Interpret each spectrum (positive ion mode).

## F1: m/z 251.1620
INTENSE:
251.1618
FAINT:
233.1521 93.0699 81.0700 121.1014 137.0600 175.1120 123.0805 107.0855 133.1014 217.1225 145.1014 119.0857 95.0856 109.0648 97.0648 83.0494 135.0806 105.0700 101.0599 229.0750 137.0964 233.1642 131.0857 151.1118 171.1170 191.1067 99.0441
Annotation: Mass differences fit H2O to 233.1521. Peaks explained: 233.1521 C13H22NaO2+, 121.1014 C9H13+, 93.0699 C7H9+, 81.0700 C6H9+. Best ion formula, uncertain: C13H24NaO3+. Confidence 0.81. Retention 220 s.

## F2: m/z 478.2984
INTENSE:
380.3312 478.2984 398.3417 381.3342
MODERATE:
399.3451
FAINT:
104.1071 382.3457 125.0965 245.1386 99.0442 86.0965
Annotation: Mass differences fit SO3 to 398.3417. Main product ions: 398.3417 C27H44NO+, 380.3312 C27H42N+. Best ion formula, uncertain: C27H44NO4S+. Likely class: Steroids and steroid derivatives. Confidence 0.63. Retention 221 s.

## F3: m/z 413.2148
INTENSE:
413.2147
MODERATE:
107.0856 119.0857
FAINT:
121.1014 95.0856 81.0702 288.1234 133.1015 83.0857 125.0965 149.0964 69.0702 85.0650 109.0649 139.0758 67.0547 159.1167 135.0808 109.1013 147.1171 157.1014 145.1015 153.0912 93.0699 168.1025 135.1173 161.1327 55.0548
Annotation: Ion C19H34NaO8+, likely [M+Na]+ of C19H34O8; structure open. This scan alone may not settle the call. Confidence 0.76. Retention 222 s.

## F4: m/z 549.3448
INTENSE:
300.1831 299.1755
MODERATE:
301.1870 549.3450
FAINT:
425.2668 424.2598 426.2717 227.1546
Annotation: Ion C32H45N4O4+, likely [M+H]+ of C32H44N4O4; structure open. Likely class: Tetrapyrroles and derivatives. This scan alone may not settle the call. Confidence 0.84. Retention 222 s.

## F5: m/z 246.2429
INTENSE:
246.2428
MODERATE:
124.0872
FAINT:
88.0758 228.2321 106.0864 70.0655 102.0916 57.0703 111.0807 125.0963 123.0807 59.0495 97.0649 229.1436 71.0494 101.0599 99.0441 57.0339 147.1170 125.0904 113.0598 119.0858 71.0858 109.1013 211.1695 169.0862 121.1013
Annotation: Mass differences fit H2O to 228.2321. Main product ions: 228.2321 C14H30NO+, 125.0963 C8H13O+, 111.0807 C7H11O+, 97.0649 C6H9O+, 59.0495 C3H7O+, 57.0703 C4H9+. The ion is C14H32NO2+. Retention 223 s.

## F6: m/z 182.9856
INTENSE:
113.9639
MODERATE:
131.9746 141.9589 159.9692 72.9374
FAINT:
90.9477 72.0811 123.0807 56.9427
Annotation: Likely inorganic or metal-containing ion. Confidence 0.80. Retention 223 s.

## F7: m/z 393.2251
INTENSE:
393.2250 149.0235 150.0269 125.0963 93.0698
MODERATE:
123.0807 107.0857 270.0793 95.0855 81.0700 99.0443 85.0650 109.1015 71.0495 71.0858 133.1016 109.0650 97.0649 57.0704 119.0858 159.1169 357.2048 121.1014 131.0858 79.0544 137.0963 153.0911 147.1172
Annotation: Mass differences fit 2 H2O to 357.2048. Best ion formula, uncertain: C20H34NaO6+. This scan alone may not settle the call. Confidence 0.83. Retention 224 s.
Candidates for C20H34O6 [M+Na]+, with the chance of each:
19% TXB2, CCCCCC(O)C=CC1OC(O)CC(O)C1CC=CCCCC(=O)O
4% prostaglandin G1, CCCCCC(C=CC1C2CC(OO2)C1CCCCCCC(=O)O)OO
77% not listed

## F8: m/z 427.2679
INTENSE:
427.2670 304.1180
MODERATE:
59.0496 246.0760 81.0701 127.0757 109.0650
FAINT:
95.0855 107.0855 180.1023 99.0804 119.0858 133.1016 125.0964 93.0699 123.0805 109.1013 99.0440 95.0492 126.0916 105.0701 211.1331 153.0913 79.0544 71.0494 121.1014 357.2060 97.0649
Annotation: Best ion formula, uncertain: C21H40NaO7+. Another ion of the same compound would help confirm this. Confidence 0.62. Retention 225 s.

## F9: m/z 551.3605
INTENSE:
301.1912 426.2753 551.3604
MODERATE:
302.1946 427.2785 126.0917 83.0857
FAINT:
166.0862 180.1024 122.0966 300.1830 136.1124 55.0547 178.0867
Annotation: Peaks explained: 426.2753 C25H36N3O3+, 301.1912 C18H25N2O2+, 180.1024 C10H14NO2+, 166.0862 C9H12NO2+, 126.0917 C7H12NO+, 83.0857 C6H11+. Best ion formula, uncertain: C32H47N4O4+. Confidence 0.50. Retention 225 s.

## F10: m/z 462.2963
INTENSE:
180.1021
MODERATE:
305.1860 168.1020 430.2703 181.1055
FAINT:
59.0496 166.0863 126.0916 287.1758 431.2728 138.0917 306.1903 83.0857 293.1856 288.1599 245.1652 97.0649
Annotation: Mass differences fit CH4O to 430.2703. Ranked ion formulas (unconfirmed): C25H40N3O5+ 0.62. The first would be C25H39N3O5 as [M+H]+. Assuming C25H40N3O5+: fragments: 430.2703 C24H36N3O4+, 305.1860 C17H25N2O3+, 180.1021 C10H14NO2+, 168.1020 C9H14NO2+. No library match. Retention 226 s.

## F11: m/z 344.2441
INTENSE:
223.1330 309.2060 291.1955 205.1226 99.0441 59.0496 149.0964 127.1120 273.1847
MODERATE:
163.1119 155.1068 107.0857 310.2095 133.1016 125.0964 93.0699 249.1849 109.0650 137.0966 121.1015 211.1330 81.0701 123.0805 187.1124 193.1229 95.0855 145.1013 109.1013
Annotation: Peaks explained: 309.2060 C18H29O4+, 291.1955 C18H27O3+, 99.0441 C5H7O2+. Ion C18H34NO5+, likely [M+NH4]+ of C18H30O5; structure open. Confidence 0.88. Retention 227 s.

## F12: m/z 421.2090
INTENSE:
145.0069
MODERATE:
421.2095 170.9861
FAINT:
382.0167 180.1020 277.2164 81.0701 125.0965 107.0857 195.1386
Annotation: Best ion formula, uncertain: C23H30N2NaO4+. This scan alone may not settle the call. Much of the strong signal is not assigned to this ion. Retention 227 s.

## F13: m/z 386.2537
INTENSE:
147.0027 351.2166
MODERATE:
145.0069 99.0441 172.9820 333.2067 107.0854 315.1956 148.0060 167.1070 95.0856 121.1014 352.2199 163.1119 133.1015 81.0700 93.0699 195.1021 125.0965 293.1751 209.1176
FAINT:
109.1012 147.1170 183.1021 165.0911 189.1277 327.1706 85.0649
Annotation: Mass differences fit H2O + NH3 to 351.2166. Fragment formulas: 351.2166 C20H31O5+, 333.2067 C20H29O4+, 107.0854 C8H11+, 99.0441 C5H7O2+. Ion C20H36NO6+, likely [M+NH4]+ of C20H32O6; structure open. Confidence 0.90. Retention 227 s.

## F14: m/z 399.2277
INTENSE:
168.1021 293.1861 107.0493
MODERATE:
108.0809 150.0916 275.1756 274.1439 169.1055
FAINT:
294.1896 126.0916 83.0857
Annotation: Main product ions: 293.1861 C16H25N2O3+, 168.1021 C9H14NO2+, 107.0493 C7H7O+. Ion C23H31N2O4+, likely [M+H]+ of C23H30N2O4; structure open. Confidence 0.85. Retention 228 s.

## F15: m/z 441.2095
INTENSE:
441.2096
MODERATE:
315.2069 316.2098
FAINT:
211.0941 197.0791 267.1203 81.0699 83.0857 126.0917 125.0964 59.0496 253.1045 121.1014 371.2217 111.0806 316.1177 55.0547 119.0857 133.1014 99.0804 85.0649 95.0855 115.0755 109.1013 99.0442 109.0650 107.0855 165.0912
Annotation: Fragment formulas: 211.0941 C9H16NaO4+, 197.0791 C8H14NaO4+. Ion C20H34NaO9+, likely [M+Na]+ of C20H34O9; structure open. Confidence 0.90. Retention 229 s.

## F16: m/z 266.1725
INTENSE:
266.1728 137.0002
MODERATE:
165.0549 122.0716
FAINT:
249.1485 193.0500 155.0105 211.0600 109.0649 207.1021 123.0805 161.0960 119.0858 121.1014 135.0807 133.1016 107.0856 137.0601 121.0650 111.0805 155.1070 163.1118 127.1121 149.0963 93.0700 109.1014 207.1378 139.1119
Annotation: By mass alone: 155.1070 C9H15O2+, 139.1119 C9H15O+, 127.1121 C8H15O+, 111.0805 C7H11O+, 109.1014 C8H13+. Formula: undetermined. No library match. Retention 230 s.

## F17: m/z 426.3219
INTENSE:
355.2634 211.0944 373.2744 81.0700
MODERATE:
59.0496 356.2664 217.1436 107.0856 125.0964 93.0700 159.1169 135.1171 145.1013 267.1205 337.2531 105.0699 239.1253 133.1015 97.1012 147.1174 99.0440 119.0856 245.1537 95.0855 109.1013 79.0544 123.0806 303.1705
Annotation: Ion C24H44NO5+, likely [M+NH4]+ of C24H40O5; structure open. Likely class: Steroids and steroid derivatives. Confidence 0.99. Retention 230 s.
Candidates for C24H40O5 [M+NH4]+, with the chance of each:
6% 3alpha,11beta,12beta-Trihydroxy-5beta-cholan-24-oic Acid, CC(CCC(=O)O)C1CCC2C3CCC4CC(O)CCC4(C)C3C(O)C(O)C12C
6% CC(CCC(=O)O)C1CC(O)C2C3CCC4CC(O)CCC4(C)C3C(O)CC12C
5% CC(CCC(=O)O)C1CCC2C3C(O)CC4CC(O)CCC4(C)C3C(O)CC12C
4% avicholic acid, CC(CCC(=O)O)C1C(O)CC2C3C(O)CC4CC(O)CCC4(C)C3CCC21C
4% CC(CCC(=O)O)C1C(O)CC2C3C(O)CC4CCCCC4(C)C3CC(O)C21C
75% not listed

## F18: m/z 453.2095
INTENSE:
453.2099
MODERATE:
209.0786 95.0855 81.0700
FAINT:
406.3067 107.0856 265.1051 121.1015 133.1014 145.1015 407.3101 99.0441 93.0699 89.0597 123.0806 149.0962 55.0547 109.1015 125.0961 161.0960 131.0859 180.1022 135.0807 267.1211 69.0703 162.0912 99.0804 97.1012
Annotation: Fragments: 265.1051 C12H18NaO5+, 209.0786 C9H14NaO4+, 121.1015 C9H13+, 107.0856 C8H11+, 95.0855 C7H11+, 81.0700 C6H9+. Best ion formula, uncertain: C21H34NaO9+. Confidence 0.83. Retention 231 s.

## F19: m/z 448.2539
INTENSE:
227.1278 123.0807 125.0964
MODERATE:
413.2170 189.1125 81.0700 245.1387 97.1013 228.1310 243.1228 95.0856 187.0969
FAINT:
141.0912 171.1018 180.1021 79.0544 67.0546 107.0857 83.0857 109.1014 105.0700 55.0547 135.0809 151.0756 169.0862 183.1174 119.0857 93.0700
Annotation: Mass differences fit H2O + NH3 to 413.2170. Fragment formulas: 413.2170 C21H33O8+, 227.1278 C12H19O4+, 189.1125 C9H17O4+, 125.0964 C8H13O+, 123.0807 C8H11O+, 81.0700 C6H9+. Best ion formula, uncertain: C21H38NO9+. Retention 233 s.
